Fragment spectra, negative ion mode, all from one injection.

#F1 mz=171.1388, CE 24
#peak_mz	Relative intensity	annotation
171.1385	100	C10H19O2- (precursor)
127.1121	29	C8H15O- loss of C2H4O
89.0231	20
115.9206	7
125.0965	7	C8H13O- loss of C2H6O
169.0864	7
83.0238	6
59.0125	5	C2H3O2- loss of C8H16
C10H19O2-; most likely C10H20O2 as [M-H]-. No structure assigned. A better scan would help confirm this. The spectrum may be mixed. Eluted at 297 s.
Possible structures for C10H20O2 [M-H]- (probability): 2-ethyl-4,4-dimethylhexanoic acid, CCC(CC(C)(C)CC)C(=O)O: 0.10; 4-methyl-2-(propan-2-yl)hexanoic acid, CCC(C)CC(C(=O)O)C(C)C: 0.03; none of these: 0.87

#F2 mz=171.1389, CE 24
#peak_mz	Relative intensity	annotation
171.1383	100	C10H19O2- (precursor)
127.1119	22	C8H15O- loss of C2H4O
89.0232	14
83.0236	8
125.0960	8	C8H13O- loss of C2H6O
154.9462	7
57.0334	7	C3H5O- loss of C7H14O
60.9969	6
C10H19O2-; most likely C10H20O2 as [M-H]-. No structure assigned. A better scan would help confirm this. The spectrum may be mixed. Eluted at 319 s.
Possible structures for C10H20O2 [M-H]- (probability): 2-ethyl-4,4-dimethylhexanoic acid, CCC(CC(C)(C)CC)C(=O)O: 0.10; 4-methyl-2-(propan-2-yl)hexanoic acid, CCC(C)CC(C(=O)O)C(C)C: 0.03; none of these: 0.87

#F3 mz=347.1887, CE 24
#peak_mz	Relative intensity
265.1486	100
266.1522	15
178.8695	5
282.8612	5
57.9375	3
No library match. Formula candidates: C21H23N4O-, score 0.49. The spectrum may be mixed. Eluted at 292 s.

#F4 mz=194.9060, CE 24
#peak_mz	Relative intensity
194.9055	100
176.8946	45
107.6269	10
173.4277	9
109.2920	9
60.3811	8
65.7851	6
Likely inorganic or metal-containing ion. A better scan would help confirm this. Eluted at 316 s.

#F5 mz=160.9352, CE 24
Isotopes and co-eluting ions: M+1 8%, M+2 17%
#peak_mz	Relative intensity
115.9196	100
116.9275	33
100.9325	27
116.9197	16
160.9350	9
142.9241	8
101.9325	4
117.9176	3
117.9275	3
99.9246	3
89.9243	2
Likely inorganic or metal-containing ion. Eluted at 295 s.

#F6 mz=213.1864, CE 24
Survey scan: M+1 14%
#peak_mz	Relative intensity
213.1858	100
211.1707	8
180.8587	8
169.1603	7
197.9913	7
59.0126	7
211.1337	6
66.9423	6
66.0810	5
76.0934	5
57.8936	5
Ion formula C13H25O2-; adduct and structure open. Eluted at 316 s.

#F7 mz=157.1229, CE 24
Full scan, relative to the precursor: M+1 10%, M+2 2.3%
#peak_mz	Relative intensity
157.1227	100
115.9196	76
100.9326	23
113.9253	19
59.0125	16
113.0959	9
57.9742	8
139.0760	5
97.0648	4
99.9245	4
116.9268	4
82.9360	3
Ion formula probably C9H17O2-. Eluted at 292 s.

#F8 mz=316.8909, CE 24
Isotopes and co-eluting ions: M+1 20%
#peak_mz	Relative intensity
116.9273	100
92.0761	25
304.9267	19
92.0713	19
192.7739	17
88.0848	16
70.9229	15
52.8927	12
Likely inorganic or metal-containing ion. Eluted at 292 s.

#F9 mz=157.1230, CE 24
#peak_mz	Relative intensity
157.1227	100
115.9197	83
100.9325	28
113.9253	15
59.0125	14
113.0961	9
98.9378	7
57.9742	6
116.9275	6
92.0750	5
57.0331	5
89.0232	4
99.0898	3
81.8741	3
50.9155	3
Ion formula probably C9H17O2-. The spectrum may be mixed. Eluted at 324 s.

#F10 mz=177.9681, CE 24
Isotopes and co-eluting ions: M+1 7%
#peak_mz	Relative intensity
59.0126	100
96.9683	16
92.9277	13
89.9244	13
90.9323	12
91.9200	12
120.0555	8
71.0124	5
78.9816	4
Likely inorganic or metal-containing ion. Eluted at 304 s.

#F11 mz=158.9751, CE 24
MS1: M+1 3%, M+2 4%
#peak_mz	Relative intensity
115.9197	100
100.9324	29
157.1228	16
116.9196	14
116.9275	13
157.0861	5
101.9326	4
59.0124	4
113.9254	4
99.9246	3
Likely inorganic or metal-containing ion. Eluted at 317 s.

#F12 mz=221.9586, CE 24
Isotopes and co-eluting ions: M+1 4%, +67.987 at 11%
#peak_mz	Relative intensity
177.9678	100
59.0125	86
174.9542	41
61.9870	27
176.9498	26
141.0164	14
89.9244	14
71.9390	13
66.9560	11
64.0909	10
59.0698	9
Likely inorganic or metal-containing ion. Eluted at 316 s.

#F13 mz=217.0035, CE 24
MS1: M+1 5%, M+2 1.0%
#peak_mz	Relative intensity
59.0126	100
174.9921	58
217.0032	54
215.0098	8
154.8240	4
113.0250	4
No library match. Formula candidates: C5H5N4O4S-, score 0.76. Top candidate: [M-H]- of C5H6N4O4S. Precursor loses C2H2O to 174.9921. Eluted at 318 s.

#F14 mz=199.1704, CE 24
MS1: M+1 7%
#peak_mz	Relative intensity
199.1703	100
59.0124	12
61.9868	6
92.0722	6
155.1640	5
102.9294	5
Ion formula probably C12H23O2-. Eluted at 292 s.

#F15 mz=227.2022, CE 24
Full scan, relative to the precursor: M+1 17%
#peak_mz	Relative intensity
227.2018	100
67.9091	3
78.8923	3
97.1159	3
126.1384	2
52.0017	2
Ion formula probably C14H27O2-. A better scan would help confirm this. Eluted at 323 s.

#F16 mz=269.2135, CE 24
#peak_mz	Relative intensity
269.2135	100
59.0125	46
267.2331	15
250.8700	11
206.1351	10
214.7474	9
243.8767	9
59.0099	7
Ion formula probably C16H29O3-. A better scan would help confirm this. The spectrum may be mixed. Eluted at 314 s.

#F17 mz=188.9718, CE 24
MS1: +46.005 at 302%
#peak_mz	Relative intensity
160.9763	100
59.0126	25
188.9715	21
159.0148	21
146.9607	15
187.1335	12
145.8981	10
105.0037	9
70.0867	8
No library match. No confident formula. Precursor loses CO to 160.9763, C2H2O to 146.9607. Eluted at 315 s.

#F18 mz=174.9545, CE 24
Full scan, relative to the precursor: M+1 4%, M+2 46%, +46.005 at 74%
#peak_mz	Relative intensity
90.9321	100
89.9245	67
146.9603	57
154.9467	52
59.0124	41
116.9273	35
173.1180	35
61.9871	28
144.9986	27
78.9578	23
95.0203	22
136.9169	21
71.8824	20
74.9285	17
Likely inorganic or metal-containing ion. Eluted at 295 s.

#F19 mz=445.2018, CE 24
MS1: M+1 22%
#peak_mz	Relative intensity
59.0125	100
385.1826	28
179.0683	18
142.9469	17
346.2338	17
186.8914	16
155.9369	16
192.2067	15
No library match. No confident formula. Precursor loses C2H4O2 to 385.1826. Eluted at 304 s.

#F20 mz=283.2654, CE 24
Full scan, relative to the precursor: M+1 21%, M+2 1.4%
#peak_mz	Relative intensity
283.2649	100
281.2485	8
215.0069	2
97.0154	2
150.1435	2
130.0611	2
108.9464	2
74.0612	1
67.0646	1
Ion formula probably C18H35O2-. A better scan would help confirm this. Eluted at 318 s.

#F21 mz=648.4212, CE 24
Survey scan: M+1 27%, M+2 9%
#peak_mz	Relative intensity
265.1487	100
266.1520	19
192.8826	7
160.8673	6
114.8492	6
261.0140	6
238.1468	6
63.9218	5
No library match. Formula candidates: C33H63NO9P-, score 0.20. Eluted at 291 s.

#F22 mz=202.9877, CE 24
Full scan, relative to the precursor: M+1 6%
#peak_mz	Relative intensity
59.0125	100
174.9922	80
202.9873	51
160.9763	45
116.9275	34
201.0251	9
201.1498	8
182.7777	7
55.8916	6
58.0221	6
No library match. Formula candidates: C3H9O6P2-, score 0.67. Top candidate: [M-H]- of C3H10O6P2. Under C3H9O6P2-: fragment formulas: 174.9922 C2H9O5P2-, 160.9763 CH7O5P2-, 59.0125 C2H3O2-. Precursor loses CO to 174.9922, C2H2O to 160.9763. Eluted at 320 s.

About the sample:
Organism: Homo sapiens
Mass spectrometer: Thermo Q Exactive Orbitrap
Genotype: IFITM3 overexpression
Strain: K562
Material: cultured cells
Sample: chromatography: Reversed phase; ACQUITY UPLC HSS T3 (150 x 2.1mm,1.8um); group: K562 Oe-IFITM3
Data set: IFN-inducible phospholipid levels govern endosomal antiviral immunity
